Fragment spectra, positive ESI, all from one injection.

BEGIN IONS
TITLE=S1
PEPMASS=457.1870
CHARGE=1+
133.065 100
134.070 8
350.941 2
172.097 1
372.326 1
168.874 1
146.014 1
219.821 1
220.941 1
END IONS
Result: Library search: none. Tentative formulas, best first: C26H25N4O4+ 0.15. Eluted at 278 s.

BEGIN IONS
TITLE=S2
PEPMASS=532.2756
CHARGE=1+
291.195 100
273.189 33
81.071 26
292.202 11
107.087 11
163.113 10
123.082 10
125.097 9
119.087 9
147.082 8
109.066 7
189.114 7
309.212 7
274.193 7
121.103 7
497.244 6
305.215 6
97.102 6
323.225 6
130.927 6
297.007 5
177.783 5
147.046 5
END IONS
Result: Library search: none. No confident formula. Low-mass fragments fit 123.082 C8H11O+, 119.087 C9H11+. Eluted at 271 s.

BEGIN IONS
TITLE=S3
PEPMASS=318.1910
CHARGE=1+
113.060 100 C6H9O2+
114.065 11
87.045 8 C4H7O2+
88.077 3
278.328 3
314.922 2
90.105 2
END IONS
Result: Best ion formula, uncertain: C15H28NO6+. Another ion of the same compound would help confirm this. Eluted at 271 s.

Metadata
Species: Zea mays
MS platform: Q-Exactive
Method: Q-Exactive LC-MS/MS
Health: healthy
Data set: 3D-Maize I
